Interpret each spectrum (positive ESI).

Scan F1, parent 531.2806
(85.065 10) "C5H9O+"
(111.081 5) "C7H11O+"
(131.086 9) "C10H11+"
(145.101 24) "C11H13+"
(147.117 9) "C11H15+"
(159.117 5) "C12H15+"
(177.164 5) "C13H21+"
(187.148 74) "C14H19+"
(205.159 100) "C14H21O+"
(215.143 15) "C15H19O+"
(233.154 87) "C15H21O2+"
(251.164 23) "C15H23O3+"
(377.196 11)
(395.207 27) "C21H31O7+"
Annotation: C26H43O11+; most likely C26H42O11 as [M+H]+. No structure assigned. Observed at 4.7 min.

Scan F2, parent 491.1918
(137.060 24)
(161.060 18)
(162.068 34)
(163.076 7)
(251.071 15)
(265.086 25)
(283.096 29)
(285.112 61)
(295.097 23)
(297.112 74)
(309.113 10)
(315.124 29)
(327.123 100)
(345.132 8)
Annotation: Formula candidates: C25H31O10+, score 0.86; C26H35O5S2+, score 0.09. If C25H31O10+: fragment formulas: 345.132 C19H21O6+, 327.123 C19H19O5+, 315.124 C18H19O5+, 309.113 C19H17O4+, 297.112 C18H17O4+, 295.097 C18H15O4+, 285.112 C17H17O4+, 283.096 C17H15O4+, 265.086 C17H13O3+, 251.071 C16H11O3+, 163.076 C10H11O2+, 161.060 C10H9O2+, 137.060 C8H9O2+. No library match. Observed at 3.4 min.

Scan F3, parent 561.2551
(85.029 5) "C4H5O2+"
(85.065 15) "C5H9O+"
(121.029 6) "C7H5O2+"
(141.091 19) "C8H13O2+"
(147.081 4) "C10H11O+"
(149.060 30) "C9H9O2+"
(201.128 5) "C14H17O+"
(217.122 31) "C14H17O2+"
(219.138 14) "C14H19O2+"
(229.123 10) "C15H17O2+"
(247.133 100) "C15H19O3+"
(265.144 13) "C15H21O4+"
(391.175 12)
(409.186 24) "C21H29O8+"
Annotation: C26H41O13+; most likely C26H40O13 as [M+H]+. No structure assigned. Observed at 4.3 min.

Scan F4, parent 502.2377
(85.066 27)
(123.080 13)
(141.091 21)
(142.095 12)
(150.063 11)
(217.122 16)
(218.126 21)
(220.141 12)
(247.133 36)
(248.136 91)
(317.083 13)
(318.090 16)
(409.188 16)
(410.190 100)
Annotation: Fragments with one fitting formula: 141.091 C8H13O2+, 85.066 C5H9O+. Formula candidates: C26H36N3O5S+, score 0.11. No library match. Observed at 4.5 min.

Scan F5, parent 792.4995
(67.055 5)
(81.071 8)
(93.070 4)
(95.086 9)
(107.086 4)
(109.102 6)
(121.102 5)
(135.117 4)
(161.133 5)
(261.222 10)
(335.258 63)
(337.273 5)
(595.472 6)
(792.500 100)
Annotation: Fragments with one fitting formula: 161.133 C12H17+, 135.117 C10H15+, 121.102 C9H13+, 109.102 C8H13+, 107.086 C8H11+, 95.086 C7H11+, 93.070 C7H9+, 81.071 C6H9+, 67.055 C5H7+. No formula scored well. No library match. Observed at 7.8 min.

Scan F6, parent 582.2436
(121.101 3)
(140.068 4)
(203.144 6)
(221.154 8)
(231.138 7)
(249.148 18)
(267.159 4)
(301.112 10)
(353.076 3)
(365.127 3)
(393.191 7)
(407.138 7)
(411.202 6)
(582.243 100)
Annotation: Fragments with one fitting formula: 121.101 C9H13+. No formula scored well. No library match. Observed at 4.9 min.

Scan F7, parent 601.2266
(374.314 1)
(433.183 12) "C21H30NaO8+"
(601.225 100) "C29H38NaO12+ precursor"
Annotation: C29H38NaO12+; most likely C29H38O12 as [M+Na]+. No structure assigned. This scan alone may not settle the call. Observed at 5.9 min.

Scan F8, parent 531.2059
(57.071 6) "C4H9+"
(85.065 15) "C5H9O+"
(123.080 5) "C8H11O+"
(141.091 11) "C8H13O2+"
(205.159 23) "C14H21O+"
(233.154 32) "C15H21O2+"
(237.110 69) "C11H18NaO4+"
(245.118 8) "C15H17O3+"
(251.164 6) "C15H23O3+"
(263.128 15) "C15H19O4+"
(317.084 72) "C11H18NaO9+"
(407.171 7) "C21H27O8+"
(471.220 9)
(531.203 100) "C22H36NaO13+ precursor"
Annotation: Ion formula C22H36NaO13+; adduct and structure open. This scan alone may not settle the call. Observed at 4.9 min.

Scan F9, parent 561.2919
(85.065 12) "C5H9O+"
(107.086 6) "C8H11+"
(131.086 10) "C10H11+"
(145.101 24) "C11H13+"
(147.117 8) "C11H15+"
(159.117 5) "C12H15+"
(187.148 73) "C14H19+"
(205.159 100) "C14H21O+"
(215.143 14) "C15H19O+"
(233.154 85) "C15H21O2+"
(251.164 21) "C15H23O3+"
(263.129 5) "C15H19O4+"
(377.196 10)
(395.206 25) "C21H31O7+"
Annotation: Tentative composition C27H45O12+. Observed at 4.6 min.

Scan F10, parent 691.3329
(85.065 22) "C5H9O+"
(101.060 12) "C5H9O2+"
(121.101 23) "C9H13+"
(135.081 14) "C9H11O+"
(185.133 16) "C14H17+"
(203.143 62) "C14H19O+"
(221.153 49) "C14H21O2+"
(231.137 51) "C15H19O2+"
(233.117 16) "C14H17O3+"
(245.119 16) "C15H17O3+"
(249.149 100) "C15H21O3+"
(267.160 26) "C15H23O4+"
(393.190 51) "C21H29O7+"
(411.202 29) "C21H31O8+"
Annotation: Tentative composition C36H51O13+. Observed at 5.6 min.

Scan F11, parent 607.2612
(115.039 9) "C5H7O3+"
(121.101 12) "C9H13+"
(217.122 16) "C14H17O2+"
(235.133 26) "C14H19O3+"
(245.117 29) "C15H17O3+"
(263.128 100) "C15H19O4+"
(281.139 34) "C15H21O5+"
(407.170 11)
(425.181 9) "C21H29O9+"
Annotation: C27H43O15+; most likely C27H42O15 as [M+H]+. No structure assigned. Observed at 4.6 min.

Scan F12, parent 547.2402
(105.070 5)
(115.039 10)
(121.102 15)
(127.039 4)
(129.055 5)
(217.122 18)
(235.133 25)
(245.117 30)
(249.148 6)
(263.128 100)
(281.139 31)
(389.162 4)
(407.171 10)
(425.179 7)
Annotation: Fragments with one fitting formula: 121.102 C9H13+, 115.039 C5H7O3+. No formula scored well. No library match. Observed at 4.8 min.

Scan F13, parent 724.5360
(60.045 3) "C2H6NO+"
(95.086 3) "C7H11+"
(109.101 3) "C8H13+"
(144.066 3) "C6H10NO3+"
(162.076 10) "C6H12NO4+"
(163.148 3) "C12H19+"
(177.164 2) "C13H21+"
(180.087 26) "C6H14NO5+"
(191.179 4) "C14H23+"
(222.097 20) "C8H16NO6+"
(252.107 4) "C9H18NO7+"
(688.514 8) "C41H70NO7+ loss of 2 H2O"
(706.525 30) "C41H72NO8+ loss of H2O"
(724.536 100) "C41H74NO9+ precursor"
Annotation: [M+H]+ of C41H73NO9; a weak lead is Bacteriohopanepentol ether, CC(CC(O)C(O)C(O)C(O)COC1C(N)C(O)C(O)C1(O)CO)C1CCC2(C)C1CCC1(C)C2CCC2C3(C)CCCC(C)(C)C3CCC21C or something close to it. Likely class: Prenol lipids. Observed at 7.6 min.
Possible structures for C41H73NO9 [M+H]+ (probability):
  Bacteriohopanepentol ether, CC(CC(O)C(O)C(O)C(O)COC1C(N)C(O)C(O)C1(O)CO)C1CCC2(C)C1CCC1(C)C2CCC2C3(C)CCCC(C)(C)C3CCC21C: 43%
  not listed: 57%

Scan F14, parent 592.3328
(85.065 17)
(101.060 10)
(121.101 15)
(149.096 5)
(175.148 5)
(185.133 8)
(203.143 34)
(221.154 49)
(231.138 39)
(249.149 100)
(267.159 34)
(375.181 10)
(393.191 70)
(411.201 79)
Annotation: Fragments with one fitting formula: 121.101 C9H13+, 101.060 C5H9O2+, 85.065 C5H9O+. No formula scored well. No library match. Observed at 5.0 min.

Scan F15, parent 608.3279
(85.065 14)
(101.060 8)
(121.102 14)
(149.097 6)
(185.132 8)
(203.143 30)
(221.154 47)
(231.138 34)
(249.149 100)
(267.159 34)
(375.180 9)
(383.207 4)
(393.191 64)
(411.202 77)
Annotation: Fragments with one fitting formula: 149.097 C10H13O+, 121.102 C9H13+, 101.060 C5H9O2+, 85.065 C5H9O+. No formula scored well. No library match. Observed at 4.9 min.

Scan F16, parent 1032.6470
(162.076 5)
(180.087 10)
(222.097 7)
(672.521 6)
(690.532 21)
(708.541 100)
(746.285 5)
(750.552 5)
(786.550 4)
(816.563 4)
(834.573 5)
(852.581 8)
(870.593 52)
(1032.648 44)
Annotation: Neutral losses: C6H10O5 to 870.593, C12H20O10 to 708.541. No formula scored well. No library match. Observed at 7.6 min.

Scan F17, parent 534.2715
(249.164 5) "C19H21+"
(266.190 4) "C19H24N+"
(308.201 5) "C21H26NO+"
(312.196 25) "C20H26NO2+"
(330.206 81) "C20H28NO3+"
(354.206 9) "C22H28NO3+"
(372.221 37)
(492.260 40) "C26H38NO8+ loss of C2H2O"
(534.268 100) "C28H40NO9+ precursor"
Annotation: C28H40NO9+; most likely C28H39NO9 as [M+H]+. No structure assigned. Observed at 4.3 min.

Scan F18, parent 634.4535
(71.086 7) "C5H11+"
(89.060 19) "C4H9O2+"
(133.086 22) "C6H13O3+"
(146.117 6) "C7H16NO2+"
(247.206 10) "C17H27O+"
(291.233 12) "C19H31O2+"
(334.901 7)
(334.942 13)
(478.350 16)
(496.362 17)
(514.375 14) "C28H52NO7+"
(598.433 13) "C33H60NO8+ loss of 2 H2O"
(616.443 55) "C33H62NO9+ loss of H2O"
(634.453 100) "C33H64NO10+ precursor"
Annotation: Ion formula C33H64NO10+; adduct and structure open. Likely class: Phenol ethers. Observed at 6.2 min.
Possible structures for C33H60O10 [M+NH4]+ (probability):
  Nonoxynol-9, CCCCCCCCCc1ccc(OCCOCCOCCOCCOCCOCCOCCOCCOCCO)cc1: 30%
  not listed: 70%

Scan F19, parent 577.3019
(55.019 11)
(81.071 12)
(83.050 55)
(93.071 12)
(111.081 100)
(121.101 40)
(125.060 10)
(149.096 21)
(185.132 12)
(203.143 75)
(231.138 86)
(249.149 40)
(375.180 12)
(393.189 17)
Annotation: Formula candidates: C31H45O10+, score 0.79. The first would be C31H44O10 as [M+H]+. If C31H45O10+: fragments: 375.180 C21H27O6+, 249.149 C15H21O3+, 231.138 C15H19O2+, 203.143 C14H19O+, 185.132 C14H17+, 149.096 C10H13O+, 125.060 C7H9O2+, 121.101 C9H13+, 111.081 C7H11O+, 93.071 C7H9+, 83.050 C5H7O+, 81.071 C6H9+, 55.019 C3H3O+. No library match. Observed at 5.9 min.

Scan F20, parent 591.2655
(85.029 5) "C4H5O2+"
(85.065 12) "C5H9O+"
(107.050 5) "C7H7O+"
(123.081 6) "C8H11O+"
(141.091 23) "C8H13O2+"
(149.060 28) "C9H9O2+"
(201.127 5) "C14H17O+"
(217.122 44) "C14H17O2+"
(219.138 13) "C14H19O2+"
(229.122 13) "C15H17O2+"
(247.133 100) "C15H19O3+"
(265.144 11) "C15H21O4+"
(391.176 13)
(409.186 28) "C21H29O8+"
Annotation: C27H43O14+; most likely C27H42O14 as [M+H]+. No structure assigned. Observed at 4.2 min.

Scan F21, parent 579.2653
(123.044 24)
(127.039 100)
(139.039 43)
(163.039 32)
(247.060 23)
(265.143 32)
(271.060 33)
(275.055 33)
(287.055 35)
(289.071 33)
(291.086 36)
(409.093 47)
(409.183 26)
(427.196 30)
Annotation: Fragments with one fitting formula: 139.039 C7H7O3+, 127.039 C6H7O3+, 123.044 C7H7O2+. No formula scored well. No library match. Observed at 3.9 min.

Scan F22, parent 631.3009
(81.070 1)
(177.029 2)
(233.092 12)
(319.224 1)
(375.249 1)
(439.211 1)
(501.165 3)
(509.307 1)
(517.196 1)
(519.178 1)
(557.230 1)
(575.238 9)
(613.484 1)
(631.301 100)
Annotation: Neutral losses: C4H8 to 575.238. Formula candidates: C32H49NaO9P+, score 0.16. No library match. Observed at 8.4 min.

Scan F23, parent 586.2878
(90.056 4)
(158.081 26) "C7H12NO3+"
(176.092 100) "C7H14NO4+"
(221.154 7) "C14H21O2+"
(249.149 14) "C15H21O3+"
(250.152 4)
(393.190 5) "C21H29O7+"
Annotation: Tentative composition C28H44NO12+. This scan alone may not settle the call. Observed at 5.5 min.

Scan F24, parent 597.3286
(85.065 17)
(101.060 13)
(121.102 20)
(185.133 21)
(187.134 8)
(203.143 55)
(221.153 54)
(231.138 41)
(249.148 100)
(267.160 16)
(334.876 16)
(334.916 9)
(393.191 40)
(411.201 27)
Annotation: Fragments with one fitting formula: 121.102 C9H13+, 101.060 C5H9O2+, 85.065 C5H9O+. Formula candidates: C31H49O11+, score 0.27. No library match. Observed at 6.0 min.

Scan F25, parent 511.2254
(107.049 5) "C7H7O+"
(135.081 100) "C9H11O+"
(173.096 5) "C12H13O+"
(227.083 33) "C12H16ClO2+"
(325.179 8)
(511.225 14) "C30H36ClO5+ precursor"
Annotation: C30H36ClO5+; most likely C30H35ClO5 as [M+H]+. No structure assigned. Likely class: Benzene and substituted derivatives. Observed at 7.4 min.

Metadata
Organism or sample type: Pinus banksiana
Mass spectrometer: Orbitrap Fusion
Setting: botanical garden, adult live plants
Material: stem
Title: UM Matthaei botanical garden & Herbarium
Keywords: Plant peptides
